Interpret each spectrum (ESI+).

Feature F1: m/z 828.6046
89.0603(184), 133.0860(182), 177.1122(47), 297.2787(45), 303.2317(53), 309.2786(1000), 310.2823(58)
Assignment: Tentatively CCCCCCCCC=CCCCCCCCC(=O)OCCOCCOCCOCCOCCOCCOCCOCCOCCOCCOCCOCCO or a related isomer (C42H82O14, [M+NH4]+). (p = 0.66). It comes off at 3591 s.
Fragment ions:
- m/z 89.0603 C4H9O2+
- m/z 133.0860 C6H13O3+
- m/z 177.1122 C8H17O4+
- m/z 297.2787 C19H37O2+
- m/z 303.2317 C20H31O2+
- m/z 309.2786 C20H37O2+
Chance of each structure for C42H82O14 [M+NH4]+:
- 0.66 CCCCCCCCC=CCCCCCCCC(=O)OCCOCCOCCOCCOCCOCCOCCOCCOCCOCCOCCOCCO
- 0.34 not listed

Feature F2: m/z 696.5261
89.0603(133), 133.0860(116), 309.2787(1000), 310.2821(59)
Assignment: Tentatively CCCCCCCCC=CCCCCCCCC(=O)OCCOCCOCCOCCOCCOCCOCCOCCOCCO or a related isomer (C36H70O11, [M+NH4]+). Class: Fatty Acyls. (p = 0.65). It comes off at 3594 s.
Fragment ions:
- m/z 89.0603 C4H9O2+
- m/z 133.0860 C6H13O3+
- m/z 309.2787 C20H37O2+
Chance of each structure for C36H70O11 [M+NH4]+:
- 0.65 CCCCCCCCC=CCCCCCCCC(=O)OCCOCCOCCOCCOCCOCCOCCOCCOCCO
- 0.35 not listed

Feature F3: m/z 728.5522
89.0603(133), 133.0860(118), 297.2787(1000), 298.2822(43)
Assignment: Likely formula C37H74O12 ([M+NH4]+, ion C37H78NO12+). (p = 0.87). It comes off at 3594 s.
Fragment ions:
- m/z 89.0603 C4H9O2+
- m/z 133.0860 C6H13O3+
- m/z 297.2787 C19H37O2+
Chance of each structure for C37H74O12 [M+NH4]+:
- 0.19 CCCCCCCCCCCCCCCCC(=O)OCCOCCOCCOCCOCCOCCOCCOCCOCCOCCO (in silico)
- 0.81 not listed

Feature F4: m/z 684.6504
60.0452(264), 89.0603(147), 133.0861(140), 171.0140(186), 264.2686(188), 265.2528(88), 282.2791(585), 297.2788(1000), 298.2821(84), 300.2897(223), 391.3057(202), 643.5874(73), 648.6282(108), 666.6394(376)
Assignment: Likely formula C42H85NO5 ([M+H]+, ion C42H86NO5+). Class: Sphingolipids. (p = 0.73). It comes off at 3596 s.
Fragment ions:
- m/z 60.0452 C2H6NO+
- m/z 264.2686 C18H34N+
- m/z 265.2528 C18H33O+
- m/z 282.2791 C18H36NO+
- m/z 297.2788 C19H37O2+
- m/z 300.2897 C18H38NO2+
- m/z 648.6282 C42H82NO3+
- m/z 666.6394 C42H84NO4+

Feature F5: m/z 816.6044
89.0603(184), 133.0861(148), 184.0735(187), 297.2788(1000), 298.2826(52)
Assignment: Likely formula C41H82O14 ([M+NH4]+, ion C41H86NO14+). (p = 0.89). It comes off at 3597 s.
Fragment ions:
- m/z 89.0603 C4H9O2+
- m/z 133.0861 C6H13O3+
- m/z 184.0735 C9H12O4+•
- m/z 297.2788 C19H37O2+
Chance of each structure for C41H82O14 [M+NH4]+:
- 0.19 CCCCCCCCCCCCCCCCC(=O)OCCOCCOCCOCCOCCOCCOCCOCCOCCOCCOCCOCCO (in silico)
- 0.81 not listed

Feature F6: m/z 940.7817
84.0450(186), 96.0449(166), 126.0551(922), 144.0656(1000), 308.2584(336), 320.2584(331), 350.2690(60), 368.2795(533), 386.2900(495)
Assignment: Low-mass fragments fit 144.0656 C6H10NO3+, 96.0449 C5H6NO+, 84.0450 C4H6NO+. Often a marker: 84.0450 (glutamate or glutamine fragment); isomers are possible. It comes off at 3598 s.

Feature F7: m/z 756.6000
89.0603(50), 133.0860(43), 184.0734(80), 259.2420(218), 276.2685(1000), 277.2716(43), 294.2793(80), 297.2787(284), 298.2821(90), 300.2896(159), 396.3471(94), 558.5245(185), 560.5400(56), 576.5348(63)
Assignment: Likely formula C43H81NO9 ([M+H]+, ion C43H82NO9+). Class: Sphingolipids. (p = 0.95). It comes off at 3601 s.
Fragment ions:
- m/z 259.2420 C19H31+
- m/z 276.2685 C19H34N+
- m/z 294.2793 C19H36NO+
- m/z 297.2787 C19H37O2+
- m/z 300.2896 C18H38NO2+
- m/z 396.3471 C24H46NO3+
- m/z 558.5245 C37H68NO2+
- m/z 560.5400 C37H70NO2+
- m/z 576.5348 C37H70NO3+

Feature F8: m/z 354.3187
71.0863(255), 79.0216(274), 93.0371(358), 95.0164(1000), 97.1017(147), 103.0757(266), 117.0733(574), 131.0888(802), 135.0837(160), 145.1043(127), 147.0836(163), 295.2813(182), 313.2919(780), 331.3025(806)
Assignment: Low-mass fragments fit 103.0757 C5H11O2+, 97.1017 C7H13+, 71.0863 C5H11+. It comes off at 3601 s.

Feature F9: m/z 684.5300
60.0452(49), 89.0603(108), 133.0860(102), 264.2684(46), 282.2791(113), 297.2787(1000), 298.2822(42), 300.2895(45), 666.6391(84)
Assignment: Likely formula C35H70O11 ([M+NH4]+, ion C35H74NO11+). Class: Fatty Acyls. (p = 0.89). It comes off at 3602 s.
Fragment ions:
- m/z 89.0603 C4H9O2+
- m/z 133.0860 C6H13O3+
- m/z 264.2684 C18H34N+
- m/z 282.2791 C18H36NO+
- m/z 297.2787 C19H37O2+
- m/z 300.2895 C18H38NO2+
Chance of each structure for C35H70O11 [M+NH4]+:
- 0.16 CCCCCCCCCCCCCCCCC(=O)OCCOCCOCCOCCOCCOCCOCCOCCOCCO (in silico)
- 0.84 not listed

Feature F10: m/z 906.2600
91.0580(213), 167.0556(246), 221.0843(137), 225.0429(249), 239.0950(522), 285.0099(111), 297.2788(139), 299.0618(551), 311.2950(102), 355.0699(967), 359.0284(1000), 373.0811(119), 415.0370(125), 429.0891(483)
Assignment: Reads as siloxane background ion. (p = 0.95). It comes off at 3606 s.

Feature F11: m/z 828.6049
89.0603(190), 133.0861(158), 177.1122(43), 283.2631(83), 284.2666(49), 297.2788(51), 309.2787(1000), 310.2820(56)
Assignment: Tentatively CCCCCCCCC=CCCCCCCCC(=O)OCCOCCOCCOCCOCCOCCOCCOCCOCCOCCOCCOCCO or a related isomer (C42H82O14, [M+NH4]+). (p = 0.66). It comes off at 3607 s.
Fragment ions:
- m/z 89.0603 C4H9O2+
- m/z 133.0861 C6H13O3+
- m/z 177.1122 C8H17O4+
- m/z 283.2631 C18H35O2+
- m/z 297.2788 C19H37O2+
- m/z 309.2787 C20H37O2+
Chance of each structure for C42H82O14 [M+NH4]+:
- 0.66 CCCCCCCCC=CCCCCCCCC(=O)OCCOCCOCCOCCOCCOCCOCCOCCOCCOCCOCCOCCO
- 0.34 not listed

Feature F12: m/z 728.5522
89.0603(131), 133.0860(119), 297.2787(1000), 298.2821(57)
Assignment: Likely formula C37H74O12 ([M+NH4]+, ion C37H78NO12+). (p = 0.87). It comes off at 3611 s.
Fragment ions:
- m/z 89.0603 C4H9O2+
- m/z 133.0860 C6H13O3+
- m/z 297.2787 C19H37O2+
Chance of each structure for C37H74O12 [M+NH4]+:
- 0.19 CCCCCCCCCCCCCCCCC(=O)OCCOCCOCCOCCOCCOCCOCCOCCOCCOCCO (in silico)
- 0.81 not listed

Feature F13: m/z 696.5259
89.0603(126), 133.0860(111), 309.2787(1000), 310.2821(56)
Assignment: Tentatively CCCCCCCCC=CCCCCCCCC(=O)OCCOCCOCCOCCOCCOCCOCCOCCOCCO or a related isomer (C36H70O11, [M+NH4]+). Class: Fatty Acyls. (p = 0.65). It comes off at 3611 s.
Fragment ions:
- m/z 89.0603 C4H9O2+
- m/z 133.0860 C6H13O3+
- m/z 309.2787 C20H37O2+
Chance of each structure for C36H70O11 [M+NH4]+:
- 0.65 CCCCCCCCC=CCCCCCCCC(=O)OCCOCCOCCOCCOCCOCCOCCOCCOCCO
- 0.35 not listed

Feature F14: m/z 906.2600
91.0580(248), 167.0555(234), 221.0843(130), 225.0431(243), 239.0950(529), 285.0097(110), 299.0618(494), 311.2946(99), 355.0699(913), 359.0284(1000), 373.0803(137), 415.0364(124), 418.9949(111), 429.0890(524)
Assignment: Reads as siloxane background ion. (p = 0.95). It comes off at 3622 s.

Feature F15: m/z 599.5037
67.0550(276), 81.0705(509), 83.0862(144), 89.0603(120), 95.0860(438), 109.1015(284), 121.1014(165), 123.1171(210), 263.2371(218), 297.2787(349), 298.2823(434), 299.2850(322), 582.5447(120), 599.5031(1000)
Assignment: Best ion formula, uncertain: C39H67O4+. (p = 0.87). It comes off at 3624 s.
Fragment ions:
- m/z 67.0550 C5H7+
- m/z 81.0705 C6H9+
- m/z 83.0862 C6H11+
- m/z 95.0860 C7H11+
- m/z 109.1015 C8H13+
- m/z 121.1014 C9H13+
- m/z 123.1171 C9H15+
- m/z 263.2371 C18H31O+
- m/z 297.2787 C19H37O2+
- m/z 599.5031 C39H67O4+ (precursor)

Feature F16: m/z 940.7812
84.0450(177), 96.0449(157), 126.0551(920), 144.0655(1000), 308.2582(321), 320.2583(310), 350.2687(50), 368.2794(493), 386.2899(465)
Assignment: Low-mass fragments fit 144.0655 C6H10NO3+, 96.0449 C5H6NO+, 84.0450 C4H6NO+. Often a marker: 84.0450 (glutamate or glutamine fragment); isomers are possible. It comes off at 3631 s.

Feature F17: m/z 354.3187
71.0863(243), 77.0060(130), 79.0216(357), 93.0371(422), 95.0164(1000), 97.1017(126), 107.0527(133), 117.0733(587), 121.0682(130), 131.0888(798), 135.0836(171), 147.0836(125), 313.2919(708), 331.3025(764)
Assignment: Low-mass fragments fit 97.1017 C7H13+, 71.0863 C5H11+. It comes off at 3633 s.

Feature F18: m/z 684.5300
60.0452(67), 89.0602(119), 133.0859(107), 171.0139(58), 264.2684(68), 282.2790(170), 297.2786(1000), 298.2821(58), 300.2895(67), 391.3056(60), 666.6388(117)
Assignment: Likely formula C35H70O11 ([M+NH4]+, ion C35H74NO11+). Class: Fatty Acyls. (p = 0.89). It comes off at 3635 s.
Fragment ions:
- m/z 89.0602 C4H9O2+
- m/z 133.0859 C6H13O3+
- m/z 171.0139 C3H7O8+
- m/z 264.2684 C18H34N+
- m/z 282.2790 C18H36NO+
- m/z 297.2786 C19H37O2+
- m/z 300.2895 C18H38NO2+
- m/z 391.3056 C21H43O6+
Chance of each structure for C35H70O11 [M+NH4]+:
- 0.16 CCCCCCCCCCCCCCCCC(=O)OCCOCCOCCOCCOCCOCCOCCOCCOCCO (in silico)
- 0.84 not listed

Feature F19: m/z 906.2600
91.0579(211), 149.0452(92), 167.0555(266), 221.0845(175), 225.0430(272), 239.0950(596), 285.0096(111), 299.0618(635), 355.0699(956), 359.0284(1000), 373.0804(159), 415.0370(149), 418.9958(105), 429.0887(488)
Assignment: Reads as siloxane background ion. (p = 0.95). It comes off at 3639 s.

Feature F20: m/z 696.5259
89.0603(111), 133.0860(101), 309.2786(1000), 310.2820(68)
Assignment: Tentatively CCCCCCCCC=CCCCCCCCC(=O)OCCOCCOCCOCCOCCOCCOCCOCCOCCO or a related isomer (C36H70O11, [M+NH4]+). (p = 0.65). It comes off at 3643 s.
Fragment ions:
- m/z 89.0603 C4H9O2+
- m/z 133.0860 C6H13O3+
- m/z 309.2786 C20H37O2+
Chance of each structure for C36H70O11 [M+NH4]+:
- 0.65 CCCCCCCCC=CCCCCCCCC(=O)OCCOCCOCCOCCOCCOCCOCCOCCOCCO
- 0.35 not listed

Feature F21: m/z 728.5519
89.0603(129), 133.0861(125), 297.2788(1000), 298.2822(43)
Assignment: Likely formula C37H74O12 ([M+NH4]+, ion C37H78NO12+). (p = 0.87). It comes off at 3644 s.
Fragment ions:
- m/z 89.0603 C4H9O2+
- m/z 133.0861 C6H13O3+
- m/z 297.2788 C19H37O2+
Chance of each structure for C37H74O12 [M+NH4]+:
- 0.19 CCCCCCCCCCCCCCCCC(=O)OCCOCCOCCOCCOCCOCCOCCOCCOCCOCCO (in silico)
- 0.81 not listed

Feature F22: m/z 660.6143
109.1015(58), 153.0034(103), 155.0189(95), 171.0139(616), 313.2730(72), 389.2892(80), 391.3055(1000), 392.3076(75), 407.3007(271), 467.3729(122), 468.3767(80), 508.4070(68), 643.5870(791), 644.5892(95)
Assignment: Best ion formula, uncertain: C39H82NO6+. (p = 0.53). It comes off at 3647 s.
Fragment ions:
- m/z 109.1015 C8H13+
- m/z 313.2730 C19H37O3+
- m/z 391.3055 C21H43O6+
- m/z 643.5870 C39H79O6+

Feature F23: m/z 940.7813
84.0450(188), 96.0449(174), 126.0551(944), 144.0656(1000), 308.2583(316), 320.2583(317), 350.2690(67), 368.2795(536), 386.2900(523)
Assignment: Low-mass fragments fit 144.0656 C6H10NO3+, 96.0449 C5H6NO+, 84.0450 C4H6NO+. Often a marker: 84.0450 (glutamate or glutamine fragment); isomers are possible. It comes off at 3648 s.

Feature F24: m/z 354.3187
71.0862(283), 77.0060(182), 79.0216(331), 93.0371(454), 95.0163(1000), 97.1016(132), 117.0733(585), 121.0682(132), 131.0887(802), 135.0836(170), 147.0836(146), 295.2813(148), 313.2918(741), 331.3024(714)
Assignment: Low-mass fragments fit 97.1016 C7H13+, 71.0862 C5H11+. It comes off at 3650 s.

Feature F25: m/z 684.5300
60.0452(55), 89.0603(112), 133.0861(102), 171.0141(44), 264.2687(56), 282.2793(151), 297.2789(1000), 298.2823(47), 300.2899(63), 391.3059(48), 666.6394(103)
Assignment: Likely formula C35H70O11 ([M+NH4]+, ion C35H74NO11+). Class: Fatty Acyls. (p = 0.89). It comes off at 3652 s.
Fragment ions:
- m/z 89.0603 C4H9O2+
- m/z 133.0861 C6H13O3+
- m/z 171.0141 C3H7O8+
- m/z 264.2687 C18H34N+
- m/z 282.2793 C18H36NO+
- m/z 297.2789 C19H37O2+
- m/z 300.2899 C18H38NO2+
- m/z 391.3059 C21H43O6+
Chance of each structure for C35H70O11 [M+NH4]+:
- 0.16 CCCCCCCCCCCCCCCCC(=O)OCCOCCOCCOCCOCCOCCOCCOCCOCCO (in silico)
- 0.84 not listed

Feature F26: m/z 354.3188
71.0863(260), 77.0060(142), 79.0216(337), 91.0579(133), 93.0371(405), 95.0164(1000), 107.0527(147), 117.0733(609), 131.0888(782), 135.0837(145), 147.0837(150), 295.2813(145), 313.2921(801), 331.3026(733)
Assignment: Low-mass fragments fit 71.0863 C5H11+. It comes off at 3667 s.

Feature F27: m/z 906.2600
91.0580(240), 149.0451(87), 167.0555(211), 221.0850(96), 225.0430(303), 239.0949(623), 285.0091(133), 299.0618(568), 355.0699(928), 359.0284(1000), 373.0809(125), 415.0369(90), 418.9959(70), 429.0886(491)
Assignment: Reads as siloxane background ion. (p = 0.95). It comes off at 3671 s.

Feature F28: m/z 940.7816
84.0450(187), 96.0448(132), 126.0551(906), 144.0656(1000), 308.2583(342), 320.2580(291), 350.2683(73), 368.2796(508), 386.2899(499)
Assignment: Low-mass fragments fit 144.0656 C6H10NO3+, 96.0448 C5H6NO+, 84.0450 C4H6NO+. Often a marker: 84.0450 (glutamate or glutamine fragment); isomers are possible. It comes off at 3680 s.

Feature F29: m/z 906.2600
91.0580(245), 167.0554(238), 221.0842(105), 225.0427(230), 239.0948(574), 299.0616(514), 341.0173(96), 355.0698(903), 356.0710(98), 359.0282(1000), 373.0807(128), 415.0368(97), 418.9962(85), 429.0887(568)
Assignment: Reads as siloxane background ion. (p = 0.95). It comes off at 3688 s.

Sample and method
Organism or sample type: Aspergillus nidulans
Acquired on: Q Exactive
Preparation in this study: Organic solvent extracts of fungal cultures analysed by LC-MS/MS on a Q Exactive.
Strain: FGSC A4
Extract: organic solvent extract
Genotype: rpdA knockdown
Study: Effect of HDAC inhibition on metabolome of Aspergillus nidulans and discovery of many aspercryptins
